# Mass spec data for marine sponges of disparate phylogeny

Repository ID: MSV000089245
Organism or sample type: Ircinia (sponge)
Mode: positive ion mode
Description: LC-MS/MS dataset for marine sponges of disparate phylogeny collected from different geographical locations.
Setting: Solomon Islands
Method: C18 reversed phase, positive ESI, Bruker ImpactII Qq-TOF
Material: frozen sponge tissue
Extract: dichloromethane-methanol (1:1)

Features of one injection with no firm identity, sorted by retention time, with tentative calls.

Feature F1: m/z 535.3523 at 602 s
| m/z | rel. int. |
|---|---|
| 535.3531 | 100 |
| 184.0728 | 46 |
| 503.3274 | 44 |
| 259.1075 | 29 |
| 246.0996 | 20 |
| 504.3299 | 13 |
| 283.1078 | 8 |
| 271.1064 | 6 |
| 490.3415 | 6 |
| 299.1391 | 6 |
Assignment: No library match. Tentative formulas, best first: C33H47N2O4+ (87% of fragment height). Neutral losses: CH4O to 503.3274.

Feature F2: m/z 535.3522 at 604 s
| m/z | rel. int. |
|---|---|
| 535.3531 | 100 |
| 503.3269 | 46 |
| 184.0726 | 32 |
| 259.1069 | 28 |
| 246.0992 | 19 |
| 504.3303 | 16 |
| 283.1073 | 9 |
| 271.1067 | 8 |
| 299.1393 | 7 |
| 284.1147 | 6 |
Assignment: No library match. Tentative formulas, best first: C33H47N2O4+ (80% of fragment height). Neutral losses: CH4O to 503.3269.

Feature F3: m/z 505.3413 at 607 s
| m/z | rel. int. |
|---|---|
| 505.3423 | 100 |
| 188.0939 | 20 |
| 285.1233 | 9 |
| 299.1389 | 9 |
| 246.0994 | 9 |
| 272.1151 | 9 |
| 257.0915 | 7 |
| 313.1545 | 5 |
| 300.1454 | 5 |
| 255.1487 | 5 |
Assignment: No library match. Tentative formulas, best first: C32H45N2O3+ (94% of fragment height).

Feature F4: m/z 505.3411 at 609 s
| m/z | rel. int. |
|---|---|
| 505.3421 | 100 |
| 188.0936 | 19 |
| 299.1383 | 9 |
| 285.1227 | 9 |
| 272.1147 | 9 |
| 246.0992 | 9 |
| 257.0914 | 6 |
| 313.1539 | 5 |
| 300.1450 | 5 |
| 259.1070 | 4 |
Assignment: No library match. Tentative formulas, best first: C32H45N2O3+ (94% of fragment height). Top candidate: [M+H]+ of C32H44N2O3. Assuming C32H45N2O3+: fragment formulas: 313.1539 C18H21N2O3+, 299.1383 C17H19N2O3+, 285.1227 C16H17N2O3+, 259.1070 C14H15N2O3+, 257.0914 C14H13N2O3+.

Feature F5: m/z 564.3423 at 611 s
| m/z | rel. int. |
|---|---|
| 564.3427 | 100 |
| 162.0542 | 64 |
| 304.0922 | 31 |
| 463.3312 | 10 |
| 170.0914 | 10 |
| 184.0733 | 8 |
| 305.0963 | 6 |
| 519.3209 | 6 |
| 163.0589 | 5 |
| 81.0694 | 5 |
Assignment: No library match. Tentative formulas, best first: C33H46N3O5+ (100% of fragment height). Fragments with one fitting formula: 170.0914 C7H12N3O2+, 81.0694 C6H9+.

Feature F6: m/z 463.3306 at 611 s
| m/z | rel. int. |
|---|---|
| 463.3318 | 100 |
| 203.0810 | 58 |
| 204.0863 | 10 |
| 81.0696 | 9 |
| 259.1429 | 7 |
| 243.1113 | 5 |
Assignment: Likely formula C30H42N2O2 ([M+H]+, ion C30H43N2O2+). (p = 0.84).
Assigned peaks: m/z 81.0696 C6H9+; m/z 203.0810 C11H11N2O2+; m/z 243.1113 C14H15N2O2+; m/z 259.1429 C15H19N2O2+; m/z 463.3318 C30H43N2O2+ precursor

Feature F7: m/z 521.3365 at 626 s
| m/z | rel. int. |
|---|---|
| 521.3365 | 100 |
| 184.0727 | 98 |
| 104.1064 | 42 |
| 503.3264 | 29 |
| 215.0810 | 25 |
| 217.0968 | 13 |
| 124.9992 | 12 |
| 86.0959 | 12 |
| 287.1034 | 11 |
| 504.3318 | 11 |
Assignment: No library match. No formula scored well. Neutral losses: H2O to 503.3264. Fragments with one fitting formula: 104.1064 C5H14NO+, 86.0959 C5H12N+. Possible markers: 104.1064 (choline).

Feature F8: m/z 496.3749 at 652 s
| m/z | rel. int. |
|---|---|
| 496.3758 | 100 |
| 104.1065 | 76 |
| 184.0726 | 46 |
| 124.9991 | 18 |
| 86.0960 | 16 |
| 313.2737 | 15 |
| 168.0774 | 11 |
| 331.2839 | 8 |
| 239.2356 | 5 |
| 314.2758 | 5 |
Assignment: Likely the lipid LPC O-17:0 (C25H54NO6P, [M+H]+). (p = 0.77).
Assigned peaks: m/z 86.0960 C5H12N+; m/z 104.1065 C5H14NO+; m/z 124.9991 C2H6O4P+; m/z 168.0774 C5H15NO3P+; m/z 184.0726 C5H15NO4P+; m/z 239.2356 C16H31O+; m/z 313.2737 C19H37O3+ (C6H18NO3P lost); m/z 496.3758 C25H55NO6P+ precursor

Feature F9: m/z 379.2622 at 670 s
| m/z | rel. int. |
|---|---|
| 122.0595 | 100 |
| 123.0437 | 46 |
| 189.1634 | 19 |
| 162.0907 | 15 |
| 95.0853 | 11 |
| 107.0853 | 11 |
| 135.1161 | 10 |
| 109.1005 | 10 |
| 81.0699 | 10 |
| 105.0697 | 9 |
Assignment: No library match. No formula scored well. Fragments with one fitting formula: 135.1161 C10H15+, 123.0437 C7H7O2+, 122.0595 C7H8NO+, 109.1005 C8H13+, 107.0853 C8H11+, 105.0697 C8H9+, 95.0853 C7H11+, 81.0699 C6H9+.

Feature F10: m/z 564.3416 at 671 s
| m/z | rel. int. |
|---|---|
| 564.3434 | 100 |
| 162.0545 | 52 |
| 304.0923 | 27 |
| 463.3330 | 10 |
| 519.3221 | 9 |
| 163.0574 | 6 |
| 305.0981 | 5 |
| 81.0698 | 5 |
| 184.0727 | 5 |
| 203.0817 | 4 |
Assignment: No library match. No formula scored well. Fragments with one fitting formula: 81.0698 C6H9+.

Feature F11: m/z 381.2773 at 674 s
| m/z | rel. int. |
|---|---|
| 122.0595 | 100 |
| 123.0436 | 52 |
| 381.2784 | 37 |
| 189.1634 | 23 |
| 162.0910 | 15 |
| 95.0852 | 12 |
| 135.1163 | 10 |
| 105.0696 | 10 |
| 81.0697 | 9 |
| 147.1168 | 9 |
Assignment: Ion formula C26H37O2+; adduct and structure open.

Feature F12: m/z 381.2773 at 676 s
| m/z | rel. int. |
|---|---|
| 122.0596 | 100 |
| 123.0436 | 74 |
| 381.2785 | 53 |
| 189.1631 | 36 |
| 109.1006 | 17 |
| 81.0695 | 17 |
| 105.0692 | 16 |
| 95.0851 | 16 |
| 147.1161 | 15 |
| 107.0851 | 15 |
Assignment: Ion formula C26H37O2+; adduct and structure open. Class: Prenol lipids. (p = 0.92).
Assigned peaks: m/z 81.0695 C6H9+; m/z 95.0851 C7H11+; m/z 105.0692 C8H9+; m/z 107.0851 C8H11+; m/z 109.1006 C8H13+; m/z 123.0436 C7H7O2+; m/z 147.1161 C11H15+; m/z 189.1631 C14H21+ (C12H16O2 lost); m/z 381.2785 C26H37O2+ precursor

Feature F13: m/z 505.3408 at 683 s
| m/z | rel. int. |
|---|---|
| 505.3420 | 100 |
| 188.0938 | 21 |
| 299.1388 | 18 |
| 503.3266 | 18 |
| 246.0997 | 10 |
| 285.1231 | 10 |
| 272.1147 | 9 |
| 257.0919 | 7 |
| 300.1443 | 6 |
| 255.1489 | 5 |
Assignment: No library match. Tentative formulas, best first: C32H45N2O3+ (89% of fragment height).

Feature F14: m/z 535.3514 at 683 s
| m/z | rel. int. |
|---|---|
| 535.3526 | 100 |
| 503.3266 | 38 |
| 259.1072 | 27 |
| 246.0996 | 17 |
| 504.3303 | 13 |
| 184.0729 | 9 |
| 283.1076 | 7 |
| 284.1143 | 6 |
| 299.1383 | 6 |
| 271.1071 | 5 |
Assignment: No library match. Tentative formulas, best first: C33H47N2O4+ (83% of fragment height). Neutral losses: CH4O to 503.3266.

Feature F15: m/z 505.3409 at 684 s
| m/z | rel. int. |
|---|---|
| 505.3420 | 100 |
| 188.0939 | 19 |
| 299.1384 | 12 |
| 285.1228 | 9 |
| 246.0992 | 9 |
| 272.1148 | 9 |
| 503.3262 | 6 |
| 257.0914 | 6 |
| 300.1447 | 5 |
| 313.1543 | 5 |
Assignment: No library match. Tentative formulas, best first: C32H45N2O3+ (94% of fragment height).

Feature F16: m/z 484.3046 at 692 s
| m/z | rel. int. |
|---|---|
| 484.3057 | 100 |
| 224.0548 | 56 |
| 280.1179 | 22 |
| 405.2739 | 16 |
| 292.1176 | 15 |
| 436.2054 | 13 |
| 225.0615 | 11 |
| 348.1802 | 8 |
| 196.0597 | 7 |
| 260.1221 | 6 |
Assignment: Likely formula C29H41NO5 ([M+H]+, ion C29H42NO5+). Class: Prenol lipids. (p = 0.84).
Assigned peaks: m/z 196.0597 C9H10NO4+; m/z 224.0548 C10H10NO5+; m/z 280.1179 C14H18NO5+; m/z 292.1176 C15H18NO5+ (C14H24 lost); m/z 348.1802 C19H26NO5+ (C10H16 lost); m/z 484.3057 C29H42NO5+ precursor

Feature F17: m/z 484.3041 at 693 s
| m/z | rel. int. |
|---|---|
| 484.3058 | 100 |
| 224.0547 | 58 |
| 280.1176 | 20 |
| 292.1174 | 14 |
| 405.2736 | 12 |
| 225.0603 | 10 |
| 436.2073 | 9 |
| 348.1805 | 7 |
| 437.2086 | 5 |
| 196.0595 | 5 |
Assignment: Likely formula C29H41NO5 ([M+H]+, ion C29H42NO5+). Class: Prenol lipids. (p = 0.84).
Assigned peaks: m/z 196.0595 C9H10NO4+; m/z 224.0547 C10H10NO5+; m/z 280.1176 C14H18NO5+; m/z 292.1174 C15H18NO5+ (C14H24 lost); m/z 348.1805 C19H26NO5+ (C10H16 lost); m/z 484.3058 C29H42NO5+ precursor

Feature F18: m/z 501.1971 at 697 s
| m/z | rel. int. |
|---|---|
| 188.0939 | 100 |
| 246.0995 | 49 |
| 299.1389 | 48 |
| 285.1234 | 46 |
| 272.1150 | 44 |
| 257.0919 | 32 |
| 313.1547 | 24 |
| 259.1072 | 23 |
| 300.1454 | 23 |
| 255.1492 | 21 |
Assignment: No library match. Tentative formulas, best first: C24H29N4O8+ (100% of fragment height).

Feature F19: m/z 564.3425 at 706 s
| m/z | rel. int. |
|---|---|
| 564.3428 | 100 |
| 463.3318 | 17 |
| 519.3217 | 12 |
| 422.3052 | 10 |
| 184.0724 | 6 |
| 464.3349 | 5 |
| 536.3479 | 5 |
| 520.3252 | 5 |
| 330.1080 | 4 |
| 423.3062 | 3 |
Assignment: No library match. Tentative formulas, best first: C33H46N3O5+ (92% of fragment height). Neutral losses: CO to 536.3479, CH3NO to 519.3217.

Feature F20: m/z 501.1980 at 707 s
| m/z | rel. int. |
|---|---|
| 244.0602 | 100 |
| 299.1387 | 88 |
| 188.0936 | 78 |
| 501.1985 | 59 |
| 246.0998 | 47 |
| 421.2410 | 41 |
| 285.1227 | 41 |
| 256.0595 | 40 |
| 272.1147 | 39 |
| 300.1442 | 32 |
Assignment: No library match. Tentative formulas, best first: C19H34N4NaO8S+ (100% of fragment height). Neutral losses: SO3 to 421.2410.

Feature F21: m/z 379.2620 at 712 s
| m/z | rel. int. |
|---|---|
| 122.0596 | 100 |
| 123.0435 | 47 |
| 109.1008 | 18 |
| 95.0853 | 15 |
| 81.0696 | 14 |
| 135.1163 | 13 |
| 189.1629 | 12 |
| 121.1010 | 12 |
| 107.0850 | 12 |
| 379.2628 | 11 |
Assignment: Ion formula C26H35O2+; adduct and structure open. This ion alone may not settle the call. (p = 0.98).
Assigned peaks: m/z 81.0696 C6H9+; m/z 95.0853 C7H11+; m/z 107.0850 C8H11+; m/z 109.1008 C8H13+; m/z 121.1010 C9H13+; m/z 123.0435 C7H7O2+; m/z 135.1163 C10H15+; m/z 189.1629 C14H21+ (C12H14O2 lost); m/z 379.2628 C26H35O2+ precursor

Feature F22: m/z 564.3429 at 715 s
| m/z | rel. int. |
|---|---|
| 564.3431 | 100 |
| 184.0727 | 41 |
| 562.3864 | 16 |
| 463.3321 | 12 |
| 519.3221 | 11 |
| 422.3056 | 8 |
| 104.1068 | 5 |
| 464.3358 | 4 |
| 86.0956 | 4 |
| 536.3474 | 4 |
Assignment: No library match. No formula scored well. Neutral losses: CH3NO to 519.3221. Fragments with one fitting formula: 104.1068 C5H14NO+, 86.0956 C5H12N+.

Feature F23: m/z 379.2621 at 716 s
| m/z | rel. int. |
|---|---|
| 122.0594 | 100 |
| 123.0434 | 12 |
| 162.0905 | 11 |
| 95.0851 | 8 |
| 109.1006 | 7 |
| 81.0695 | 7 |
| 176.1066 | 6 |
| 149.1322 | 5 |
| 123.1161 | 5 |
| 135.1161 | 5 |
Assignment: Ion formula C26H35O2+; adduct and structure open. This ion alone may not settle the call. Much of the strong signal is not assigned to this ion.

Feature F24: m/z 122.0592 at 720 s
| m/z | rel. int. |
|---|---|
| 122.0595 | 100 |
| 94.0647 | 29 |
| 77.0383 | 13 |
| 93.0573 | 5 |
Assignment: Likely formula C7H7NO ([M+H]+, ion C7H8NO+). (p = 0.87).
Assigned peaks: m/z 77.0383 C6H5+ (CH3NO lost); m/z 93.0573 C6H7N+•; m/z 94.0647 C6H8N+ (CO lost); m/z 122.0595 C7H8NO+ precursor

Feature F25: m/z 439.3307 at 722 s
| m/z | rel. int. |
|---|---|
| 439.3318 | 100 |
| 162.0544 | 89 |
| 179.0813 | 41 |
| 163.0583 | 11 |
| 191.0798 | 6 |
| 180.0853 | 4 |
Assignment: Ion formula probably C28H43N2O2+. This ion alone may not settle the call. (p = 0.51).
Assigned peaks: m/z 162.0544 C9H8NO2+; m/z 179.0813 C9H11N2O2+; m/z 439.3318 C28H43N2O2+ precursor

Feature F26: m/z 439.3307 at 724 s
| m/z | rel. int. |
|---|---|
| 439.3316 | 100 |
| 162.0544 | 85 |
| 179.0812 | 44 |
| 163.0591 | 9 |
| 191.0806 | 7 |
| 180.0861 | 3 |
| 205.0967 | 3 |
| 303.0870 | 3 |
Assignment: Ion formula probably C28H43N2O2+. This ion alone may not settle the call. (p = 0.53).
Assigned peaks: m/z 162.0544 C9H8NO2+; m/z 179.0812 C9H11N2O2+; m/z 191.0806 C10H11N2O2+; m/z 439.3316 C28H43N2O2+ precursor

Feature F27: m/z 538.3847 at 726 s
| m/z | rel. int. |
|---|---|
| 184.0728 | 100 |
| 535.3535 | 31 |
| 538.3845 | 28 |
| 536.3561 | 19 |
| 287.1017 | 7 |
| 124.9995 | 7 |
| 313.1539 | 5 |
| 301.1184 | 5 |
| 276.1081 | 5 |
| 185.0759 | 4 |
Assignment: Likely formula C27H56NO7P ([M+H]+, ion C27H57NO7P+). Class: Glycerophospholipids. (p = 0.90).
Assigned peaks: m/z 124.9995 C2H6O4P+; m/z 184.0728 C5H15NO4P+; m/z 538.3845 C27H57NO7P+ precursor

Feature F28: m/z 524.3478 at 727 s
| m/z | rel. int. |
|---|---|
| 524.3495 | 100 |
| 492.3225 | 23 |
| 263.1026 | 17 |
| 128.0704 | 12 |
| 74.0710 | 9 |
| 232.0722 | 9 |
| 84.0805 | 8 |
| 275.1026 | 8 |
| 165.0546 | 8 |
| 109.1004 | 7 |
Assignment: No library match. Tentative formulas, best first: C31H46N3O4+ (78% of fragment height). Neutral losses: CH4O to 492.3225. Fragments with one fitting formula: 128.0704 C6H10NO2+, 109.1004 C8H13+, 84.0805 C5H10N+, 74.0710 C2H8N3+. Possible markers: 84.0805 (lysine or pipecolate immonium).

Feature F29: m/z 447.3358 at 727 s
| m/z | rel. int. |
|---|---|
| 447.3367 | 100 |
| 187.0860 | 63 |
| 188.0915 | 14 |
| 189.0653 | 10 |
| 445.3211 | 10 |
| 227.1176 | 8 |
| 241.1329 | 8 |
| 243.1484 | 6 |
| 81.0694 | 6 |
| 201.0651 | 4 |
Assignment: Likely formula C30H42N2O ([M+H]+, ion C30H43N2O+). (p = 0.75).
Assigned peaks: m/z 81.0694 C6H9+; m/z 187.0860 C11H11N2O+; m/z 227.1176 C14H15N2O+; m/z 241.1329 C15H17N2O+; m/z 243.1484 C15H19N2O+; m/z 447.3367 C30H43N2O+ precursor

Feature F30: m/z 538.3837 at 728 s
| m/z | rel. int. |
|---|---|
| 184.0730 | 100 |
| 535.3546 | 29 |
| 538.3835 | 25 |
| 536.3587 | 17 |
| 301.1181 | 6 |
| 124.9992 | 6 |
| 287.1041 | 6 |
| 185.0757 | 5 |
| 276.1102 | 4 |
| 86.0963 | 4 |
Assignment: Likely formula C27H56NO7P ([M+H]+, ion C27H57NO7P+). A better scan would help confirm this. (p = 0.83).
Assigned peaks: m/z 86.0963 C5H12N+; m/z 124.9992 C2H6O4P+; m/z 184.0730 C5H15NO4P+; m/z 287.1041 C13H20O5P+; m/z 538.3835 C27H57NO7P+ precursor

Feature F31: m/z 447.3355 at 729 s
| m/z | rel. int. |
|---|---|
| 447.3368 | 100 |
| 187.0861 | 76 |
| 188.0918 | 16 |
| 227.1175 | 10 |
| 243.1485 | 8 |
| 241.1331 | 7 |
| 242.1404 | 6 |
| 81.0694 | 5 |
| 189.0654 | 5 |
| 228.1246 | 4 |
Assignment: Likely formula C30H42N2O ([M+H]+, ion C30H43N2O+). Class: Prenol lipids. (p = 0.75).
Assigned peaks: m/z 81.0694 C6H9+; m/z 187.0861 C11H11N2O+; m/z 227.1175 C14H15N2O+; m/z 241.1331 C15H17N2O+; m/z 243.1485 C15H19N2O+; m/z 447.3368 C30H43N2O+ precursor

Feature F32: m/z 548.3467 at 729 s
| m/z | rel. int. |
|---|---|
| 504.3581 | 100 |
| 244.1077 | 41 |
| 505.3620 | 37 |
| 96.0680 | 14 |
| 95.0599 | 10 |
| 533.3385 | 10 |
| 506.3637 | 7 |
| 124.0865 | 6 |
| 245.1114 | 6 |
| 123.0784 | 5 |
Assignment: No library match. No formula scored well. Neutral losses: CO2 to 504.3581. Fragments with one fitting formula: 124.0865 C6H10N3+, 95.0599 C5H7N2+.

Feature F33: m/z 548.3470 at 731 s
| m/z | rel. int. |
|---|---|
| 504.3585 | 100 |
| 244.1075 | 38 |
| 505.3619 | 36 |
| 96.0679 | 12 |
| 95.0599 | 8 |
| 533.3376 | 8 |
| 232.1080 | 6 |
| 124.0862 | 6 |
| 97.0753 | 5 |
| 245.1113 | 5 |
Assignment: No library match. No formula scored well. Neutral losses: CO2 to 504.3585. Fragments with one fitting formula: 124.0862 C6H10N3+, 97.0753 C5H9N2+, 95.0599 C5H7N2+.

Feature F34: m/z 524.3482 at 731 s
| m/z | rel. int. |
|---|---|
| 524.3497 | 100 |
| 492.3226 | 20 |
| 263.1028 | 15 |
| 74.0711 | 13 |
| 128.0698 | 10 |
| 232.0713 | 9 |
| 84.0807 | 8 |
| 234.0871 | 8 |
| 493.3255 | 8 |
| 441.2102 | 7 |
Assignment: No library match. No formula scored well. Neutral losses: CH4O to 492.3226. Fragments with one fitting formula: 84.0807 C5H10N+, 74.0711 C2H8N3+. Possible markers: 84.0807 (lysine or pipecolate immonium).
